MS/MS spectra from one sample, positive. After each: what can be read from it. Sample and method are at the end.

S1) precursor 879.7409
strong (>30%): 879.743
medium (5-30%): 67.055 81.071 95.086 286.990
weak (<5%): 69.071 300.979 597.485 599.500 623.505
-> The ion is C55H100NaO6+. Class: Glycerolipids. Eluted at 11.0 min. Collision energy 40.
Annotated peaks: m/z 67.055 C5H7+; m/z 69.071 C5H9+; m/z 81.071 C6H9+; m/z 95.086 C7H11+; m/z 597.485 C37H66NaO4+; m/z 599.500 C37H68NaO4+; m/z 623.505 C39H68NaO4+; m/z 879.743 C55H100NaO6+ precursor

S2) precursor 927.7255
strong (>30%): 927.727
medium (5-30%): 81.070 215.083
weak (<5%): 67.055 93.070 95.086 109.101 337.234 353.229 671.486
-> Likely formula C55H100O9 ([M+Na]+, ion C55H100NaO9+). Eluted at 11.0 min. Collision energy 40.
Annotated peaks: m/z 67.055 C5H7+; m/z 81.070 C6H9+; m/z 93.070 C7H9+; m/z 95.086 C7H11+; m/z 109.101 C8H13+; m/z 337.234 C18H34NaO4+; m/z 353.229 C27H29+; m/z 671.486 C39H68NaO7+; m/z 927.727 C55H100NaO9+ precursor

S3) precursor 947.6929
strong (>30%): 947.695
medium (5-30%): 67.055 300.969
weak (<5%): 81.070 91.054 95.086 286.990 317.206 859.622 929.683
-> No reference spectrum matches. Formula: undetermined. Losses from the precursor: H2O to 929.683. Fragments with one fitting formula: 95.086 C7H11+, 91.054 C7H7+, 81.070 C6H9+, 67.055 C5H7+. Commonly read as 91.054 (benzyl or tropylium), though other structures fit. Eluted at 11.0 min. Collision energy 40.

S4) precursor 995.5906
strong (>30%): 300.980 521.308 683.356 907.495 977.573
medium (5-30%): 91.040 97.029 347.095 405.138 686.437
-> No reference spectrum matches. Formula: undetermined. Fragments with one fitting formula: 97.029 C5H5O2+, 91.040 C3H7O3+. Eluted at 11.0 min. Collision energy 40.

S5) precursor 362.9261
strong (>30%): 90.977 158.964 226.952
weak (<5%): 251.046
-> Reads as inorganic or metal-containing ion. Eluted at 11.0 min. Collision energy 40.

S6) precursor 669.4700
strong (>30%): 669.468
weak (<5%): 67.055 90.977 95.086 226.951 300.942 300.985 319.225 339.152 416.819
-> Best ion formula, uncertain: C39H66NaO7+. This spectrum alone may not be enough to confirm it. Eluted at 11.0 min. Collision energy 40.

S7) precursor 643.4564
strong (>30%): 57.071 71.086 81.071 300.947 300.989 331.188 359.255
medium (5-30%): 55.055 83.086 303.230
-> Best ion formula, uncertain: C37H64NaO7+. This ion alone may not settle the call. The spectrum may be mixed. Eluted at 11.0 min. Collision energy 40.
Annotated peaks: m/z 55.055 C4H7+; m/z 57.071 C4H9+; m/z 71.086 C5H11+; m/z 81.071 C6H9+; m/z 83.086 C6H11+; m/z 303.230 C18H32NaO2+; m/z 331.188 C18H28NaO4+; m/z 359.255 C21H36NaO3+

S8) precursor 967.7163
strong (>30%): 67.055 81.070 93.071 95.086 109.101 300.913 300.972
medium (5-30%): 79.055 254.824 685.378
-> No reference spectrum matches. Formula: undetermined. Fragments with one fitting formula: 109.101 C8H13+, 95.086 C7H11+, 93.071 C7H9+, 81.070 C6H9+, 79.055 C6H7+, 67.055 C5H7+. Eluted at 11.0 min. Collision energy 40.

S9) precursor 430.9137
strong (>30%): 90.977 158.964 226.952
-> Reads as inorganic or metal-containing ion. Eluted at 11.0 min. Collision energy 40.

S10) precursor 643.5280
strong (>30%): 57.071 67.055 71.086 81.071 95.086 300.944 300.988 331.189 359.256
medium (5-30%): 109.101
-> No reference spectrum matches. Formula: undetermined. Fragments with one fitting formula: 109.101 C8H13+, 95.086 C7H11+, 81.071 C6H9+, 71.086 C5H11+, 67.055 C5H7+, 57.071 C4H9+. Eluted at 11.0 min. Collision energy 40.

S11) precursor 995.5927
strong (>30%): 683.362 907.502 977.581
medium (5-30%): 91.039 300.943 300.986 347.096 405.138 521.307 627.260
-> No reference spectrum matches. Formula: undetermined. Fragments with one fitting formula: 91.039 C3H7O3+. Eluted at 11.0 min. Collision energy 40.

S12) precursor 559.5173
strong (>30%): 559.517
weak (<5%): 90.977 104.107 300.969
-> Reads as inorganic or metal-containing ion. A better scan would help confirm this. Eluted at 11.0 min. Collision energy 40.

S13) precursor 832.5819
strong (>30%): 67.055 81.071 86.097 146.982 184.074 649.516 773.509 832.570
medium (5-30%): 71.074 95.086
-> Best ion formula, uncertain: C46H84NNaO8P+. Eluted at 11.0 min. Collision energy 40.
Annotated peaks: m/z 67.055 C5H7+; m/z 81.071 C6H9+; m/z 86.097 C5H12N+; m/z 95.086 C7H11+; m/z 146.982 C2H5NaO4P+; m/z 773.509 C43H75NaO8P+ (loss of C3H9N)

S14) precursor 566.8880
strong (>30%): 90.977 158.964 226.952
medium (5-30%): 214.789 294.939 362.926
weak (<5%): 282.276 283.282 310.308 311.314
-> Reads as inorganic or metal-containing ion. Eluted at 11.0 min. Collision energy 40.

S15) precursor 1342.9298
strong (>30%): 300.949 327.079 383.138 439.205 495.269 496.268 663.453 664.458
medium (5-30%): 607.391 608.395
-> Best ion formula, uncertain: C84H130NO8P2+. This ion alone may not settle the call. Much of the strong signal is not assigned to this ion. Eluted at 11.0 min. Collision energy 40.

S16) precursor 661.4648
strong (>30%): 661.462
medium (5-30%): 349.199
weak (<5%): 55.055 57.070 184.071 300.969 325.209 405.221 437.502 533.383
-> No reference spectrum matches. Formula: undetermined. Fragments with one fitting formula: 57.070 C4H9+, 55.055 C4H7+. Eluted at 11.0 min. Collision energy 40.

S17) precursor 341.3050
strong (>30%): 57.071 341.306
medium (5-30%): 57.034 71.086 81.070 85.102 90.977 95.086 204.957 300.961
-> Probably MG 18:0, C21H42O4, as [M+H-H2O]+. Eluted at 11.0 min. Collision energy 40.
Annotated peaks: m/z 57.034 C3H5O+; m/z 57.071 C4H9+; m/z 71.086 C5H11+; m/z 81.070 C6H9+; m/z 85.102 C6H13+; m/z 95.086 C7H11+; m/z 341.306 C21H41O3+ precursor

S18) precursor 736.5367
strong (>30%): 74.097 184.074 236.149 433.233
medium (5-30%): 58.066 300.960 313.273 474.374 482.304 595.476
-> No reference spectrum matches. Formula: undetermined. Fragments with one fitting formula: 74.097 C4H12N+, 58.066 C3H8N+. Eluted at 11.0 min. Collision energy 40.

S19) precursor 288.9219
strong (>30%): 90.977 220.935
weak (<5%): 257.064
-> Reads as inorganic or metal-containing ion. Eluted at 11.0 min. Collision energy 40.

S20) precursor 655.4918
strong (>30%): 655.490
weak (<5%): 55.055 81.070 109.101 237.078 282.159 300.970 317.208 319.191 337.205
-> Likely formula C39H68O6 ([M+Na]+, ion C39H68NaO6+). A better scan would help confirm this. The spectrum may be mixed. Eluted at 11.0 min. Collision energy 40.
Annotated peaks: m/z 55.055 C4H7+; m/z 81.070 C6H9+; m/z 109.101 C8H13+; m/z 282.159 C17H23NaO2+•; m/z 317.208 C18H30NaO3+; m/z 319.191 C19H27O4+; m/z 655.490 C39H68NaO6+ precursor

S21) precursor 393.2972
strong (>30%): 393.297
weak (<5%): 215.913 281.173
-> The ion is C22H42NaO4+. This ion alone may not settle the call. Eluted at 11.0 min. Collision energy 40.

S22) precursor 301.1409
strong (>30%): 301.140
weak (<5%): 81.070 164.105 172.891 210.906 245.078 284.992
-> Best ion formula, uncertain: C16H22NaO4+. Eluted at 11.0 min. Collision energy 40.
Annotated peaks: m/z 81.070 C6H9+; m/z 245.078 C12H14NaO4+ (loss of C4H8); m/z 301.140 C16H22NaO4+ precursor

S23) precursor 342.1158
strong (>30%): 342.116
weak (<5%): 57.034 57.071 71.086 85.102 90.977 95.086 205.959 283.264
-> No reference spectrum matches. Formula: undetermined. Fragments with one fitting formula: 95.086 C7H11+, 85.102 C6H13+, 71.086 C5H11+, 57.071 C4H9+, 57.034 C3H5O+. Eluted at 11.0 min. Collision energy 40.

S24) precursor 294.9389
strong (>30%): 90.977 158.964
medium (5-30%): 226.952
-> Reads as inorganic or metal-containing ion. Eluted at 11.0 min. Collision energy 40.

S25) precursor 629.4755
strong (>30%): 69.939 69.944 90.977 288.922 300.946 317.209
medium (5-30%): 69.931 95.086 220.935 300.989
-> The ion is C37H66NaO6+. A better scan would help confirm this. Eluted at 11.0 min. Collision energy 40.

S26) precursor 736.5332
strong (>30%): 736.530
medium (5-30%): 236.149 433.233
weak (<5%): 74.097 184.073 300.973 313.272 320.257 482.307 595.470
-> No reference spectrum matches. Formula: undetermined. Fragments with one fitting formula: 74.097 C4H12N+. Eluted at 11.0 min. Collision energy 40.

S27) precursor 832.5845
strong (>30%): 67.055 86.097 146.982 184.074 649.517 773.510 832.575
medium (5-30%): 81.071 95.086 300.982
-> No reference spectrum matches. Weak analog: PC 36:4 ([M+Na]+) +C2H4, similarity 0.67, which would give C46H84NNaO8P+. Formula: undetermined. Fragments with one fitting formula: 95.086 C7H11+, 86.097 C5H12N+, 81.071 C6H9+, 67.055 C5H7+. Eluted at 11.0 min. Collision energy 40.

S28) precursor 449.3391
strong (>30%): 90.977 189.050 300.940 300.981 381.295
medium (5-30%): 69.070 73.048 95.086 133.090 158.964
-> The ion is C29H46NaO2+. This ion alone may not settle the call. Eluted at 11.0 min. Collision energy 40.

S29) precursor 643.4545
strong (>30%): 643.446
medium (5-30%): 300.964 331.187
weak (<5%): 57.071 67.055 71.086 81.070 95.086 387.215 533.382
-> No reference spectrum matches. Formula: undetermined. Fragments with one fitting formula: 95.086 C7H11+, 81.070 C6H9+, 71.086 C5H11+, 67.055 C5H7+, 57.071 C4H9+. Eluted at 11.1 min. Collision energy 40.

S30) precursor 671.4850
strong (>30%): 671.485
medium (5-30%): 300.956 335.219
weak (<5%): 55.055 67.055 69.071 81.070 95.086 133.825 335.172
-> Best ion formula, uncertain: C39H68NaO7+. Eluted at 11.1 min. Collision energy 40.
Annotated peaks: m/z 55.055 C4H7+; m/z 67.055 C5H7+; m/z 69.071 C5H9+; m/z 81.070 C6H9+; m/z 95.086 C7H11+; m/z 335.219 C18H32NaO4+; m/z 671.485 C39H68NaO7+ precursor

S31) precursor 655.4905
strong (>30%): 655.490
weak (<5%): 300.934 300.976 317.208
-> Best ion formula, uncertain: C39H68NaO6+. A better scan would help confirm this. Eluted at 11.1 min. Collision energy 40.

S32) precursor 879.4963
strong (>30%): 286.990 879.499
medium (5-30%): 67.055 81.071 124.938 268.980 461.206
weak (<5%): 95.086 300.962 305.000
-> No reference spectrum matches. Formula: undetermined. Fragments with one fitting formula: 81.071 C6H9+, 67.055 C5H7+. The spectrum may be mixed. Eluted at 11.1 min. Collision energy 40.

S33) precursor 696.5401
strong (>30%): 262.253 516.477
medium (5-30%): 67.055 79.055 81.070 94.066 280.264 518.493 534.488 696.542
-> A weak lead: HexCer 34:3;O2, C40H73NO8, [M+H]+. Eluted at 11.1 min. Collision energy 40.
Annotated peaks: m/z 67.055 C5H7+; m/z 79.055 C6H7+; m/z 81.070 C6H9+; m/z 94.066 C6H8N+; m/z 262.253 C18H32N+; m/z 280.264 C18H34NO+; m/z 516.477 C34H62NO2+ (loss of C6H12O6); m/z 518.493 C34H64NO2+ (loss of C6H10O6); m/z 534.488 C34H64NO3+ (loss of C6H10O5); m/z 696.542 C40H74NO8+ precursor

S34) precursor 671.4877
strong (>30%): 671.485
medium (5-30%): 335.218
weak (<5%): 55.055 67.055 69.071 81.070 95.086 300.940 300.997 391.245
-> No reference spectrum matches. Formula: undetermined. Fragments with one fitting formula: 95.086 C7H11+, 81.070 C6H9+, 69.071 C5H9+, 67.055 C5H7+, 55.055 C4H7+. Eluted at 11.1 min. Collision energy 40.

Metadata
Source: Triticum aestivum
Instrument: Thermo Q Exactive HF-X Orbitrap
Sample metadata: strain: Zhengmai 7698; extract: 80% methanol; material: grain; method: positive polarity, C18; cultivar: ZM7698; chromatography: Reversed phase; Thermo Hypersil GOLD C18 (100 x 2.1mm, 1.9um)
Data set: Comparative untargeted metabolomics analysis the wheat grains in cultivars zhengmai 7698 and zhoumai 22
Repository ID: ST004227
